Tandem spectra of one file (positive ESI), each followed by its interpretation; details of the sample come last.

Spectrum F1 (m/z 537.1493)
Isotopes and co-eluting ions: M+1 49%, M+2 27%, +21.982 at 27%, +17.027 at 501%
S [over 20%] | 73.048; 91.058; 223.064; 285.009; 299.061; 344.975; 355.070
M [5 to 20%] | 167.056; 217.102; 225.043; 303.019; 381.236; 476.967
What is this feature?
Reads as siloxane background ion. Retention 2.5 min.

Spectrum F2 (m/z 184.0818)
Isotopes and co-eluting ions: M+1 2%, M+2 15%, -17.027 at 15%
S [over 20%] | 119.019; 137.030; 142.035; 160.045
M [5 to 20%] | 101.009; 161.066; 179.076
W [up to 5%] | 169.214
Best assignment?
Probably not a sample metabolite as such: magnesium adduct ion, MgC7H14NO3+. Retention 2.5 min.

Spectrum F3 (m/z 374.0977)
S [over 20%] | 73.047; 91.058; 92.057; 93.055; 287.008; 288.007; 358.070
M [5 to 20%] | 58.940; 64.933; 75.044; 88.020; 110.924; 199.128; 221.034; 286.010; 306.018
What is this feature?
Formula candidates: C15H18F2N3O4S+ (46% of fragment height). Top candidate: [M+H]+ of C15H17F2N3O4S. If C15H18F2N3O4S+: assigned ions: 286.010 C10H6F2N3O3S+, 93.055 C3H9O3+, 91.058 C4H11S+, 88.020 C3H3FNO+, 75.044 C3H7O2+. Retention 2.5 min.

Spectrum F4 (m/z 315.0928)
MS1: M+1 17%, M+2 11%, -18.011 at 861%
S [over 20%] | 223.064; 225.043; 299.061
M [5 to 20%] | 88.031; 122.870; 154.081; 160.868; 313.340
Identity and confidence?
Reads as siloxane background ion. Retention 2.5 min.

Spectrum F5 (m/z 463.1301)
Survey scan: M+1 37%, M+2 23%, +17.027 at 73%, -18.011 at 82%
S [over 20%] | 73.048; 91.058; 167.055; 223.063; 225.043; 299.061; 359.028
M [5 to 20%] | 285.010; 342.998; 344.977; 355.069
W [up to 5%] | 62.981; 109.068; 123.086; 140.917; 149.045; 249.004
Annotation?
Tentative composition C23H22F3N2O3S+. Likely class: Organooxygen compounds. Retention 2.5 min.
Peaks:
  91.058: C4H11S+
  299.061: C16H13NO3S+•
  355.069: C19H10F3N2O2+

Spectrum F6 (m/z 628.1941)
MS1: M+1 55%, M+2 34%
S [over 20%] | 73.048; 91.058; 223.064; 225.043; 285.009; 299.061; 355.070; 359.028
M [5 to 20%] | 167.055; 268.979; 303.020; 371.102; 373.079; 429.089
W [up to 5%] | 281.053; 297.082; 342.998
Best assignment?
Reads as siloxane background ion. Retention 2.5 min.

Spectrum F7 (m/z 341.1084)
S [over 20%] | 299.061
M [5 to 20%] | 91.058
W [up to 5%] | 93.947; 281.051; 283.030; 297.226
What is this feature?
Reads as siloxane background ion. Retention 2.5 min.

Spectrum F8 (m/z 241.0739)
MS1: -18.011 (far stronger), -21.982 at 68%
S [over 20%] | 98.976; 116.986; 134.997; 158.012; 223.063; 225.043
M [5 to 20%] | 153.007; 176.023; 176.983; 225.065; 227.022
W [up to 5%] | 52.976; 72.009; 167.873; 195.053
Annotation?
Reads as siloxane background ion. Retention 2.5 min.

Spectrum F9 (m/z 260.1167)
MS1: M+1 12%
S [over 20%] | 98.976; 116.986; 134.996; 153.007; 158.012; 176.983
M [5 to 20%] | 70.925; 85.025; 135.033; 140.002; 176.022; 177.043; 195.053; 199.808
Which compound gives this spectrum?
Probably not a sample metabolite as such: calcium adduct ion, CaC10H22NO4+. Retention 2.5 min.

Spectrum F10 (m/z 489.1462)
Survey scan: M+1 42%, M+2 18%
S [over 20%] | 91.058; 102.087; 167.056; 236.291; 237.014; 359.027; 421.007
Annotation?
Reads as siloxane background ion. Retention 2.5 min.

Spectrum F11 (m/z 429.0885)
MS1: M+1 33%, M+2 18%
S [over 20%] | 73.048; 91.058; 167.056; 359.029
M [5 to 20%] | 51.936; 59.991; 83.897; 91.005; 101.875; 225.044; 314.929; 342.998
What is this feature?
Reads as siloxane background ion. Retention 2.5 min.

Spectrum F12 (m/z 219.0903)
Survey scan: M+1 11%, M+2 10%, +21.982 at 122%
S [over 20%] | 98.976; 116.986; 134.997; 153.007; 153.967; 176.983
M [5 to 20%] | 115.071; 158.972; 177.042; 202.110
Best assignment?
Probably not a sample metabolite as such: calcium adduct ion, CaC8H19O4+. Retention 2.5 min.

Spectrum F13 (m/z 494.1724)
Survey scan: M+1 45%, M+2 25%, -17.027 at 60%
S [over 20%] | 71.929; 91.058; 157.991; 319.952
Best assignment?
Reads as siloxane background ion. A better scan would help confirm this. Retention 2.5 min.

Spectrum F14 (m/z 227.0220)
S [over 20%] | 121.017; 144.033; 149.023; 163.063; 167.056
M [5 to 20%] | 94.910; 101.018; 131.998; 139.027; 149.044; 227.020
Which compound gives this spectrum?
Reads as siloxane background ion. The spectrum may be mixed. Retention 2.5 min.

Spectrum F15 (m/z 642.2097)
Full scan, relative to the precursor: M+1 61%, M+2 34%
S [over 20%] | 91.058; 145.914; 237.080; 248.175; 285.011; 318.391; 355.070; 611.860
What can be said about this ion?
Reads as siloxane background ion. Retention 2.5 min.

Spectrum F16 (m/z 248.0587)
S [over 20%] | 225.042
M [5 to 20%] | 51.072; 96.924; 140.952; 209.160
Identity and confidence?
Reads as siloxane background ion. A better scan would help confirm this. Retention 2.5 min.

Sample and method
Organism or sample type: Homo sapiens
Acquired on: Thermo Scientific Q Exactive Orbitrap
Study design: Phase I dose-escalation trial of intracerebroventricular transplantation of allogeneic neural stem cells in patients with secondary progressive multiple sclerosis. CSF was profiled by metabolomics and lipidomics at run-in and at follow-up times after transplantation to see time and dose responses.
Sample metadata: material: cerebrospinal fluid; method: lipidomics positive mode; clinical group: secondary progressive multiple sclerosis; time: run-in end (before transplantation); treatment: intracerebroventricular transplantation of allogeneic neural stem cells
Study: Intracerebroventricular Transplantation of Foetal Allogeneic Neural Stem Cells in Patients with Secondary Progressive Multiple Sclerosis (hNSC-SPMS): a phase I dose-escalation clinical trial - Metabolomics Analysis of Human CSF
